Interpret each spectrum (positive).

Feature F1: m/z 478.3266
strong (>30%): 419.2906 [C22H44O5P+ (C2H5NO lost)]
weak (<5%): 420.2397
Ion formula C24H49NO6P+; adduct and structure open. Likely class: Glycerophospholipids. This scan alone may not settle the call. Eluted at 7.4 min.

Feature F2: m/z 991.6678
strong (>30%): 496.3178 599.4314 [C29H65N2O6P2+]
medium (5-30%): 478.3007 [C23H44NO9+] 510.3206 [C31H44NO5+]
Ion formula C48H101N2O14P2+; adduct and structure open. This scan alone may not settle the call. Eluted at 7.5 min.

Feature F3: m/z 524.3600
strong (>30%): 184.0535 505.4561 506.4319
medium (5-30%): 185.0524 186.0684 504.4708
Best ion formula, uncertain: C26H53NO7P+. The selected precursor is its M+2 isotope peak. Eluted at 7.6 min.

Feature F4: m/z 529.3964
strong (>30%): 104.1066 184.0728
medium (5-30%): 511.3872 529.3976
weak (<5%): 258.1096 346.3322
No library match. Tentative formulas, best first: C32H53N2O4+ 0.88. The first would be C32H52N2O4 as [M+H]+. Under C32H53N2O4+: fragments: 511.3872 C32H51N2O3+, 104.1066 C5H14NO+. Mass differences fit H2O to 511.3872. Eluted at 7.7 min.

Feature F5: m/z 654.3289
strong (>30%): 581.2410 [C29H43O8P2+ (C4H11N lost)] 637.3033 [C33H51O8P2+ (NH3 lost)]
medium (5-30%): 393.0838 [C15H23O8P2+] 525.1765
weak (<5%): 180.9960 337.0217 369.1863 413.0370 436.5331 469.1011 562.9684 584.2175 598.2610 654.3299 [C33H54NO8P2+ (precursor)]
Best ion formula, uncertain: C33H54NO8P2+. Eluted at 7.7 min.
Chance of each structure for C33H50O8P2 [M+NH4]+: CC(C)(C)c1ccc(OP2(=O)OCC3(CO2)COP(=O)(Oc2ccc(C(C)(C)C)cc2C(C)(C)C)OC3)c(C(C)(C)C)c1 0.33; other 0.67

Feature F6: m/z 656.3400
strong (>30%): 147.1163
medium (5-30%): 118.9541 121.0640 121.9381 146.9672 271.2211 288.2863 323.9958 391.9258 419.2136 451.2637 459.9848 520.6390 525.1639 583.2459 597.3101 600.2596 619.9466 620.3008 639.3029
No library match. Formula: undetermined. By mass alone: 147.1163 C11H15+, 121.0640 C8H9O+. Eluted at 7.8 min.

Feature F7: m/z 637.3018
strong (>30%): 525.1788 [C25H35O8P2+ (C8H16 lost)] 581.2411 [C29H43O8P2+ (C4H8 lost)]
medium (5-30%): 337.0228 [C11H15O8P2+] 393.0854 [C15H23O8P2+] 637.3041 [C33H51O8P2+ (precursor)]
weak (<5%): 469.1166 [C21H27O8P2+ (C12H24 lost)]
Best ion formula, uncertain: C33H51O8P2+. This ion alone may not settle the call. Eluted at 7.8 min.

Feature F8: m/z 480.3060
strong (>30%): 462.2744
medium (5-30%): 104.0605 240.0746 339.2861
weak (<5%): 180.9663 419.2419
Best ion formula, uncertain: C23H47NO7P+. This scan alone may not settle the call. Eluted at 7.9 min.

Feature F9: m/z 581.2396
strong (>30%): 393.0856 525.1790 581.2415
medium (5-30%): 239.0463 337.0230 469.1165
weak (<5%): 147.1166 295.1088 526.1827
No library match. Tentative formulas, best first: C29H43O8P2+ 0.24. Mass differences fit C4H8 to 525.1790. By mass alone: 147.1166 C11H15+. Eluted at 7.9 min.

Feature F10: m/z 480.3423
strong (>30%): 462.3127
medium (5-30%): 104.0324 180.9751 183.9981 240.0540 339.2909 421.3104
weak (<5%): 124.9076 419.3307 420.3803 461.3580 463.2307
Best ion formula, uncertain: C24H51NO6P+. This scan alone may not settle the call. Eluted at 8.0 min.

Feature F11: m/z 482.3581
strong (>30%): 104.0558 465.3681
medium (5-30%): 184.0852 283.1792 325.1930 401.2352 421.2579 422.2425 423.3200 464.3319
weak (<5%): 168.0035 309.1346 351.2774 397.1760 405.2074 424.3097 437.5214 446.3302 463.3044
Best ion formula, uncertain: C24H53NO6P+. This scan alone may not settle the call. Some main peaks are unassigned, so the spectrum may be mixed. Eluted at 8.2 min.

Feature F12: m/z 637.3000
strong (>30%): 581.2411 [C29H43O8P2+ (C4H8 lost)] 637.3038 [C33H51O8P2+ (precursor)]
medium (5-30%): 393.0854 [C15H23O8P2+] 525.1788 [C25H35O8P2+ (C8H16 lost)]
weak (<5%): 337.0228
Best ion formula, uncertain: C33H51O8P2+. This ion alone may not settle the call. Eluted at 8.2 min.

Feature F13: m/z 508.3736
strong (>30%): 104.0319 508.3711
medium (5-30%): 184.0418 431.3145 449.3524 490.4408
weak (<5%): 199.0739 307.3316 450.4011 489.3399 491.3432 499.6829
Best ion formula, uncertain: C26H55NO6P+. This scan alone may not settle the call. Some main peaks are unassigned, so the spectrum may be mixed. Eluted at 8.3 min.

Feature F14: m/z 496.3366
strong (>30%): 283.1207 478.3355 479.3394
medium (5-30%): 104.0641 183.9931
Ion formula C24H51NO7P+; adduct and structure open. This scan alone may not settle the call. Eluted at 8.3 min.

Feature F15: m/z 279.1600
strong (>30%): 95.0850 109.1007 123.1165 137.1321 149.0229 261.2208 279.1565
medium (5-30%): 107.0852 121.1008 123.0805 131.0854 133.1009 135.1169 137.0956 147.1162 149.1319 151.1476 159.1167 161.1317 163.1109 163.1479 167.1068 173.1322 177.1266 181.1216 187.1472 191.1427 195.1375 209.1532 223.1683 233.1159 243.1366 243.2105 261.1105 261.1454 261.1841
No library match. Formula: undetermined. By mass alone: 173.1322 C13H17+, 163.1479 C12H19+, 163.1109 C11H15O+, 161.1317 C12H17+, 159.1167 C12H15+, 151.1476 C11H19+, 149.1319 C11H17+, 147.1162 C11H15+, 137.1321 C10H17+, 137.0956 C9H13O+, 135.1169 C10H15+, 133.1009 C10H13+, 131.0854 C10H11+, 123.1165 C9H15+, 123.0805 C8H11O+, 121.1008 C9H13+, 109.1007 C8H13+, 107.0852 C8H11+, 95.0850 C7H11+. Eluted at 8.4 min.

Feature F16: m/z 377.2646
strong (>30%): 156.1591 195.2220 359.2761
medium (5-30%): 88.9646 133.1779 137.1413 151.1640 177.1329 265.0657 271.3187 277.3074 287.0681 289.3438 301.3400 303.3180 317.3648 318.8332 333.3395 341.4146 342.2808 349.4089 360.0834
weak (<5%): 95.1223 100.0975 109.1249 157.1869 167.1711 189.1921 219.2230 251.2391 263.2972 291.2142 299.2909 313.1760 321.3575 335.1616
Best ion formula, uncertain: C21H38NaO4+. This ion alone may not settle the call. Eluted at 8.4 min.

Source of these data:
Acquired on: LTQ Velos ETD
Study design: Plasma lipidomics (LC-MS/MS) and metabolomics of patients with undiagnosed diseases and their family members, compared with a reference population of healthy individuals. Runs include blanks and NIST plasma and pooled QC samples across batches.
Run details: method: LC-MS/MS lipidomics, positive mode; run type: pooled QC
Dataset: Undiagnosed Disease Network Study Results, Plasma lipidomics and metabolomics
